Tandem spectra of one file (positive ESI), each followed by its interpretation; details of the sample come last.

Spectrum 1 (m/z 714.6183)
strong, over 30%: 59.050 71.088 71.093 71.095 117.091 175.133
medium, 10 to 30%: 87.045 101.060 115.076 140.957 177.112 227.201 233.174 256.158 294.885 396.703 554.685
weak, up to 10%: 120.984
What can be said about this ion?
Best ion formula, uncertain: C47H81NNaO2+. This ion alone may not settle the call. Confidence 0.66. Eluted at 193 s. Energy setting: 20.
Peaks: 59.050 C3H7O+; 87.045 C4H7O2+; 101.060 C5H9O2+; 115.076 C6H11O2+; 117.091 C6H13O2+; 227.201 C14H27O2+

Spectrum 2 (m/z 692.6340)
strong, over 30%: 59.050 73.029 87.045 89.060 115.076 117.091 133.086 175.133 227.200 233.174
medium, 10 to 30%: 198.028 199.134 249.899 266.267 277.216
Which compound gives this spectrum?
Best ion formula, uncertain: C47H82NO2+. Confidence 0.56. Eluted at 194 s. Energy setting: 20.
Peaks: 59.050 C3H7O+; 73.029 C3H5O2+; 87.045 C4H7O2+; 115.076 C6H11O2+; 117.091 C6H13O2+; 227.200 C14H27O2+; 277.216 C18H29O2+
Chance of each structure for C47H78O2 [M+NH4]+: 0.06 CCCCCC=CCC=CCC=CCCCCC(=O)OC1CCC2(C)C(=CCC3C2CCC2(C)C(C(C)CCC(CC)C(C)C)CCC32)C1; 0.05 CCCCCC=CCC=CCC=CCC=CCCCC(=O)OC1CCC2(C)C(CCC3C2CCC2(C)C(C(C)CCCC(C)C)CCC32)C1; 0.89 other

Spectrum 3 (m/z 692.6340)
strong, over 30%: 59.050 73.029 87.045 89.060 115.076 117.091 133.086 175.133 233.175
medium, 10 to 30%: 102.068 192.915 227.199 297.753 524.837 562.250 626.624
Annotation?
Best ion formula, uncertain: C47H82NO2+. Confidence 0.56. Eluted at 182 s. Energy setting: 20.
Peaks: 59.050 C3H7O+; 73.029 C3H5O2+; 87.045 C4H7O2+; 115.076 C6H11O2+; 117.091 C6H13O2+; 227.199 C14H27O2+; 626.624 C43H80NO+

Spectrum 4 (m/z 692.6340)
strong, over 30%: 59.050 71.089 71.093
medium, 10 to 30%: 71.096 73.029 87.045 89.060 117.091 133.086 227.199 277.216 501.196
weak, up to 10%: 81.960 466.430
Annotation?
Best ion formula, uncertain: C47H82NO2+. A better scan would help confirm this. Some main peaks are unassigned, so the spectrum may be mixed. Eluted at 184 s. Energy setting: 20.

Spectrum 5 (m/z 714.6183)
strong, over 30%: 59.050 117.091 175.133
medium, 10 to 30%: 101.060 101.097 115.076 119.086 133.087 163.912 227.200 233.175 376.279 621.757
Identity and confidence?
Best ion formula, uncertain: C47H81NNaO2+. This ion alone may not settle the call. Confidence 0.68. Eluted at 189 s. Energy setting: 20.
Peaks: 59.050 C3H7O+; 101.060 C5H9O2+; 101.097 C6H13O+; 115.076 C6H11O2+; 117.091 C6H13O2+; 119.086 C9H11+; 227.200 C14H27O2+

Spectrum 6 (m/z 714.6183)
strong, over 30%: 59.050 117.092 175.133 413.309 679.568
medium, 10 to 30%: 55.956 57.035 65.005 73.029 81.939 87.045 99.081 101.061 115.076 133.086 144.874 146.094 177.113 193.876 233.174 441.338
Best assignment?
Best ion formula, uncertain: C47H81NNaO2+. This ion alone may not settle the call. Confidence 0.65. Eluted at 185 s. Energy setting: 20.
Peaks: 57.035 C3H5O+; 59.050 C3H7O+; 73.029 C3H5O2+; 87.045 C4H7O2+; 99.081 C6H11O+; 101.061 C5H9O2+; 115.076 C6H11O2+; 117.092 C6H13O2+; 146.094 C8H13NNa+

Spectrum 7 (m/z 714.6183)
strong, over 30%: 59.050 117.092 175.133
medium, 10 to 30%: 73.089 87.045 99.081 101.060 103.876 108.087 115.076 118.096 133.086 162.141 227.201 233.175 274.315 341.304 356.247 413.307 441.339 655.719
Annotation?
Best ion formula, uncertain: C47H81NNaO2+. This ion alone may not settle the call. Confidence 0.68. Eluted at 187 s. Energy setting: 20.
Peaks: 59.050 C3H7O+; 87.045 C4H7O2+; 99.081 C6H11O+; 101.060 C5H9O2+; 115.076 C6H11O2+; 117.092 C6H13O2+; 227.201 C14H27O2+

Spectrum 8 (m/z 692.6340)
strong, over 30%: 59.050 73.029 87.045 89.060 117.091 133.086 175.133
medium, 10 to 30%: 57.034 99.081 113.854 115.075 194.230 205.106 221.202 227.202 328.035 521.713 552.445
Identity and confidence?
Best ion formula, uncertain: C47H82NO2+. Confidence 0.56. Eluted at 198 s. Energy setting: 20.
Peaks: 57.034 C3H5O+; 59.050 C3H7O+; 73.029 C3H5O2+; 87.045 C4H7O2+; 99.081 C6H11O+; 115.075 C6H11O2+; 117.091 C6H13O2+; 227.202 C14H27O2+
Chance of each structure for C47H78O2 [M+NH4]+: 0.06 CCCCCC=CCC=CCC=CCCCCC(=O)OC1CCC2(C)C(=CCC3C2CCC2(C)C(C(C)CCC(CC)C(C)C)CCC32)C1; 0.05 CCCCCC=CCC=CCC=CCC=CCCCC(=O)OC1CCC2(C)C(CCC3C2CCC2(C)C(C(C)CCCC(C)C)CCC32)C1; 0.89 other

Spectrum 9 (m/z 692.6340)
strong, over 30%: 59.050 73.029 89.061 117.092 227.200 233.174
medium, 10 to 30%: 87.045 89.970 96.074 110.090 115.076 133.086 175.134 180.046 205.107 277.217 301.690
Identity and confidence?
Best ion formula, uncertain: C47H82NO2+. Confidence 0.71. Eluted at 188 s. Energy setting: 20.
Peaks: 59.050 C3H7O+; 73.029 C3H5O2+; 87.045 C4H7O2+; 115.076 C6H11O2+; 117.092 C6H13O2+; 227.200 C14H27O2+; 277.217 C18H29O2+

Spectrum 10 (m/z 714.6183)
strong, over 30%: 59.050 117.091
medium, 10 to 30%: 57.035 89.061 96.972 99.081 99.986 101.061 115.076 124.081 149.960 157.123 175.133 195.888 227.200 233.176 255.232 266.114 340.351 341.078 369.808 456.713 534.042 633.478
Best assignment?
Best ion formula, uncertain: C47H81NNaO2+. This ion alone may not settle the call. Confidence 0.67. Eluted at 191 s. Energy setting: 20.
Peaks: 57.035 C3H5O+; 59.050 C3H7O+; 99.081 C6H11O+; 101.061 C5H9O2+; 115.076 C6H11O2+; 117.091 C6H13O2+; 227.200 C14H27O2+; 255.232 C16H31O2+; 266.114 C15H17NNaO2+

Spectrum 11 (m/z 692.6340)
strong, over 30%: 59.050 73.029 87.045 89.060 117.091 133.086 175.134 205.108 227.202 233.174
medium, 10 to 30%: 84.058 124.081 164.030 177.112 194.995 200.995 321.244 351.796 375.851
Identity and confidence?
Best ion formula, uncertain: C47H82NO2+. A better scan would help confirm this. Confidence 0.69. Eluted at 186 s. Energy setting: 20.
Peaks: 59.050 C3H7O+; 73.029 C3H5O2+; 87.045 C4H7O2+; 117.091 C6H13O2+; 227.202 C14H27O2+

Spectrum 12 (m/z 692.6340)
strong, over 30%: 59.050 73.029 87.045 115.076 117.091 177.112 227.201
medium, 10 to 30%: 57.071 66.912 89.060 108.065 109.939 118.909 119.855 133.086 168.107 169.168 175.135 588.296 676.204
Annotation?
Best ion formula, uncertain: C47H82NO2+. Confidence 0.56. Eluted at 196 s. Energy setting: 20.
Peaks: 57.071 C4H9+; 59.050 C3H7O+; 73.029 C3H5O2+; 87.045 C4H7O2+; 115.076 C6H11O2+; 117.091 C6H13O2+; 227.201 C14H27O2+

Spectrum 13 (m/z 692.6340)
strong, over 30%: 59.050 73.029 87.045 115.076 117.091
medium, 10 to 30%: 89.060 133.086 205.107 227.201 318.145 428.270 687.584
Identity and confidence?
Best ion formula, uncertain: C47H82NO2+. A better scan would help confirm this. Confidence 0.69. Eluted at 190 s. Energy setting: 20.
Peaks: 59.050 C3H7O+; 73.029 C3H5O2+; 87.045 C4H7O2+; 115.076 C6H11O2+; 117.091 C6H13O2+; 227.201 C14H27O2+

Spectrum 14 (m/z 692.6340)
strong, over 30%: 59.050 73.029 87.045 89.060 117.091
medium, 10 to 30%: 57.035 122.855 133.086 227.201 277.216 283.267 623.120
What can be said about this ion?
Best ion formula, uncertain: C47H82NO2+. A better scan would help confirm this. Confidence 0.69. Eluted at 192 s. Energy setting: 20.
Peaks: 57.035 C3H5O+; 59.050 C3H7O+; 73.029 C3H5O2+; 87.045 C4H7O2+; 117.091 C6H13O2+; 227.201 C14H27O2+; 277.216 C18H29O2+

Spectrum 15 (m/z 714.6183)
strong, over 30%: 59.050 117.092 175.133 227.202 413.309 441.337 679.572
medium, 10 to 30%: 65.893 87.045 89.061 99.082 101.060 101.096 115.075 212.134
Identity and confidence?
Best ion formula, uncertain: C47H81NNaO2+. This ion alone may not settle the call. Confidence 0.67. Eluted at 183 s. Energy setting: 20.
Peaks: 59.050 C3H7O+; 87.045 C4H7O2+; 99.082 C6H11O+; 101.060 C5H9O2+; 101.096 C6H13O+; 115.075 C6H11O2+; 117.092 C6H13O2+; 227.202 C14H27O2+

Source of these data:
Sample origin: Homo sapiens
Mass spectrometer: Thermo Q Exactive Plus Orbitrap
Study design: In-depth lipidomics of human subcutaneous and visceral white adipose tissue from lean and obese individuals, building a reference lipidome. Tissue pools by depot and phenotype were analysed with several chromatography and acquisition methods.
Sample: material: adipose tissue; clinical group: obese; depot location: Subcutaneous
Title: AdipoAtlas: A Reference Lipidome for Human White Adipose Tissue
